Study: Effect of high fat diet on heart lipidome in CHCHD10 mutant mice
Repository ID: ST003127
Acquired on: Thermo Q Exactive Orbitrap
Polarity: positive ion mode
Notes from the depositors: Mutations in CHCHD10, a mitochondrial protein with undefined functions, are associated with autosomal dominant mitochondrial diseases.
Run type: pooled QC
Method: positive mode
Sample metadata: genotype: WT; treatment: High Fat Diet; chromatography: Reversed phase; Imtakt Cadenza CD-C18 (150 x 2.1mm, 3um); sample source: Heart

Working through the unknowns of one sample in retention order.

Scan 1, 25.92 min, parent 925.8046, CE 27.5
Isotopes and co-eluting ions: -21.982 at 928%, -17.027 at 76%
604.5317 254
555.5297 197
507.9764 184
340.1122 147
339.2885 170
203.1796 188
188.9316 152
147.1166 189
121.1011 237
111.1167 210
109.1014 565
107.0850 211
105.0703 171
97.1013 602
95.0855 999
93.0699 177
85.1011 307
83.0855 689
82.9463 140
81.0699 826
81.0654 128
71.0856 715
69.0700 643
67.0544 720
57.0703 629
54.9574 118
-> Composition C59H106NO6+; not identified further. Likely class: Glycerolipids. What was isolated is the M+1 isotope of that ion. Estimated probability 0.98.

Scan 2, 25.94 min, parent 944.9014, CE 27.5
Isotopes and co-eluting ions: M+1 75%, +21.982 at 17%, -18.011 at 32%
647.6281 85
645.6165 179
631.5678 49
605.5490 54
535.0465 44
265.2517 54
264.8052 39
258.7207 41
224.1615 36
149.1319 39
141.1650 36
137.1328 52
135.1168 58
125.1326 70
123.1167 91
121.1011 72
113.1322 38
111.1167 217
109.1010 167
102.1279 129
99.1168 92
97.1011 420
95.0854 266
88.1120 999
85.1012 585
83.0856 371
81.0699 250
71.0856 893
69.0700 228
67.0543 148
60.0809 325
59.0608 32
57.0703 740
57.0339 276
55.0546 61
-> Ion formula probably C61H118NO5+. Another ion of the same compound would help confirm this. Estimated probability 0.88.
Peak assignments: 645.6165 C43H81O3+; 631.5678 C41H75O4+; 605.5490 C39H73O4+; 265.2517 C18H33O+; 137.1328 C10H17+; 135.1168 C10H15+; 125.1326 C9H17+; 123.1167 C9H15+; 121.1011 C9H13+; 111.1167 C8H15+; 109.1010 C8H13+; 102.1279 C6H16N+; 99.1168 C7H15+; 97.1011 C7H13+; 95.0854 C7H11+; 88.1120 C5H14N+; 85.1012 C6H13+; 83.0856 C6H11+; 81.0699 C6H9+; 71.0856 C5H11+; 69.0700 C5H9+; 67.0543 C5H7+; 60.0809 C3H10N+; 57.0703 C4H9+; 57.0339 C3H5O+; 55.0546 C4H7+

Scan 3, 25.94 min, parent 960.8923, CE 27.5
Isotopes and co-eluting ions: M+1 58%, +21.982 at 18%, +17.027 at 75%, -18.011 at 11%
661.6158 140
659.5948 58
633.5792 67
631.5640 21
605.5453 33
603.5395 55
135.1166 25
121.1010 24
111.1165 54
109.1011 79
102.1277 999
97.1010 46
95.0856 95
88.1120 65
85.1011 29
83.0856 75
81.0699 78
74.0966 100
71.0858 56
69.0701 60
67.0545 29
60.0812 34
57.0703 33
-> Composition C61H118NO6+; not identified further. Likely class: Glycerolipids. This scan alone may not settle the call. Estimated probability 0.97.
Peak assignments: 659.5948 C43H79O4+; 633.5792 C41H77O4+; 111.1165 C8H15+; 109.1011 C8H13+; 97.1010 C7H13+; 95.0856 C7H11+; 83.0856 C6H11+; 81.0699 C6H9+; 71.0858 C5H11+; 69.0701 C5H9+

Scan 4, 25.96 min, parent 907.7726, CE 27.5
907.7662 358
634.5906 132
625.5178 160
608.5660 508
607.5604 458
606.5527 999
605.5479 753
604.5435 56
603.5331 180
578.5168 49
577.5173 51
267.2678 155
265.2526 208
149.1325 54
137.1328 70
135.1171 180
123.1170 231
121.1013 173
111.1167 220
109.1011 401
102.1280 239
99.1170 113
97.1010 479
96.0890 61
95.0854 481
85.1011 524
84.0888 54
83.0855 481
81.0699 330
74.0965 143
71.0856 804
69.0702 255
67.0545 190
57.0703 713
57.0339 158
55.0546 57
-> Likely formula C57H104O6 ([M+Na]+, ion C57H104NaO6+). Estimated probability 0.89. The spectrum may be mixed.
Peak assignments: 907.7662 C57H104NaO6+ (precursor); 607.5604 C37H76NaO4+; 267.2678 C18H35O+; 265.2526 C18H33O+; 149.1325 C11H17+; 137.1328 C10H17+; 135.1171 C10H15+; 123.1170 C9H15+; 121.1013 C9H13+; 111.1167 C8H15+; 109.1011 C8H13+; 99.1170 C7H15+; 97.1010 C7H13+; 95.0854 C7H11+; 85.1011 C6H13+; 83.0855 C6H11+; 81.0699 C6H9+; 71.0856 C5H11+; 69.0702 C5H9+; 67.0545 C5H7+; 57.0703 C4H9+; 57.0339 C3H5O+; 55.0546 C4H7+

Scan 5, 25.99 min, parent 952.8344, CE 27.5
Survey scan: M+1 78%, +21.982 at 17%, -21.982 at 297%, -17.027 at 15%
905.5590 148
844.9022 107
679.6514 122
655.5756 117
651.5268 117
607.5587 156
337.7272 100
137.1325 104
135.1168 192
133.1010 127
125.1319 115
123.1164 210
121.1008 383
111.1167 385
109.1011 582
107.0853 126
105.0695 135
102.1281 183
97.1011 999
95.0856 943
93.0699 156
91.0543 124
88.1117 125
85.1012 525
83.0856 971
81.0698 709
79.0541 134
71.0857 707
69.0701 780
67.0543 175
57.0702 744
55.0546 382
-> Ion formula probably C61H110NO6+.
Peak assignments: 137.1325 C10H17+; 135.1168 C10H15+; 133.1010 C10H13+; 125.1319 C9H17+; 123.1164 C9H15+; 121.1008 C9H13+; 111.1167 C8H15+; 109.1011 C8H13+; 107.0853 C8H11+; 105.0695 C8H9+; 97.1011 C7H13+; 95.0856 C7H11+; 93.0699 C7H9+; 91.0543 C7H7+; 85.1012 C6H13+; 83.0856 C6H11+; 81.0698 C6H9+; 79.0541 C6H7+; 71.0857 C5H11+; 69.0701 C5H9+; 67.0543 C5H7+; 57.0702 C4H9+; 55.0546 C4H7+

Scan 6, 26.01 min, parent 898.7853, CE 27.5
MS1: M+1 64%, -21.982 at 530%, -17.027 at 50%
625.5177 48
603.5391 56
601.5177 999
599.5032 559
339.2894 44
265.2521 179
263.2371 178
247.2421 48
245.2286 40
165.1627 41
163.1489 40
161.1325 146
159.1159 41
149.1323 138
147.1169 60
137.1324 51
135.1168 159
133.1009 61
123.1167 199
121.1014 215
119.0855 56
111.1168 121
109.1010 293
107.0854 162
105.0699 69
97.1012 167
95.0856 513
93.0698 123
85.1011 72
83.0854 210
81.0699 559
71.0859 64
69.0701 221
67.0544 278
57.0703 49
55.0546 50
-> Ion formula probably C57H104NO6+.
Peak assignments: 625.5177 C41H69O4+; 601.5177 C39H69O4+; 599.5032 C39H67O4+; 339.2894 C21H39O3+; 265.2521 C18H33O+; 263.2371 C18H31O+; 247.2421 C18H31+; 165.1627 C12H21+; 161.1325 C12H17+; 159.1159 C12H15+; 149.1323 C11H17+; 147.1169 C11H15+; 137.1324 C10H17+; 135.1168 C10H15+; 133.1009 C10H13+; 123.1167 C9H15+; 121.1014 C9H13+; 119.0855 C9H11+; 111.1168 C8H15+; 109.1010 C8H13+; 107.0854 C8H11+; 105.0699 C8H9+; 97.1012 C7H13+; 95.0856 C7H11+; 93.0698 C7H9+; 85.1011 C6H13+; 83.0854 C6H11+; 81.0699 C6H9+; 71.0859 C5H11+; 69.0701 C5H9+; 67.0544 C5H7+; 57.0703 C4H9+; 55.0546 C4H7+

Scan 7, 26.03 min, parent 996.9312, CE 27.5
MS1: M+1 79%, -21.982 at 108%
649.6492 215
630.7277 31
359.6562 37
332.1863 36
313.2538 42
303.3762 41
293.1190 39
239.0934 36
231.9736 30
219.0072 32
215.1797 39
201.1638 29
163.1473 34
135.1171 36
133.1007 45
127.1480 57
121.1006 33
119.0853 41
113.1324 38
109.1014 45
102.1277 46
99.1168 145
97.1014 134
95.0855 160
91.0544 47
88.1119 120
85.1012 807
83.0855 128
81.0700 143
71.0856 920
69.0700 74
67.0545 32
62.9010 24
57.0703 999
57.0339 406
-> Ion formula probably C65H122NO5+. Another ion of the same compound would help confirm this. Estimated probability 0.57.
Peak assignments: 649.6492 C43H85O3+; 133.1007 C10H13+; 127.1480 C9H19+; 119.0853 C9H11+; 109.1014 C8H13+; 102.1277 C6H16N+; 99.1168 C7H15+; 97.1014 C7H13+; 95.0855 C7H11+; 91.0544 C7H7+; 88.1119 C5H14N+; 85.1012 C6H13+; 83.0855 C6H11+; 81.0700 C6H9+; 71.0856 C5H11+; 69.0700 C5H9+; 57.0703 C4H9+; 57.0339 C3H5O+

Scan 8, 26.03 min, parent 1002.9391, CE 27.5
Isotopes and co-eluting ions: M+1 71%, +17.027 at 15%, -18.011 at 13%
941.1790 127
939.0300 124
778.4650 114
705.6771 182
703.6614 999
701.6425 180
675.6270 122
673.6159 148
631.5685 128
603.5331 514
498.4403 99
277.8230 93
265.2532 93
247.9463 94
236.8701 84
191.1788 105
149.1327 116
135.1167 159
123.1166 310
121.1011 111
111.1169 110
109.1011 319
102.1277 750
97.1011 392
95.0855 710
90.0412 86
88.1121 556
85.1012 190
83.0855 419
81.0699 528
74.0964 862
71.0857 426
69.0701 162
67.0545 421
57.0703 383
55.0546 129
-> Ion formula probably C64H124NO6+. Likely class: Glycerolipids. Estimated probability 0.74.
Peak assignments: 705.6771 C46H89O4+; 703.6614 C46H87O4+; 701.6425 C46H85O4+; 675.6270 C44H83O4+; 603.5331 C39H71O4+; 265.2532 C18H33O+; 191.1788 C14H23+; 149.1327 C11H17+; 135.1167 C10H15+; 123.1166 C9H15+; 121.1011 C9H13+; 111.1169 C8H15+; 109.1011 C8H13+; 97.1011 C7H13+; 95.0855 C7H11+; 85.1012 C6H13+; 83.0855 C6H11+; 81.0699 C6H9+; 71.0857 C5H11+; 69.0701 C5H9+; 67.0545 C5H7+; 57.0703 C4H9+; 55.0546 C4H7+
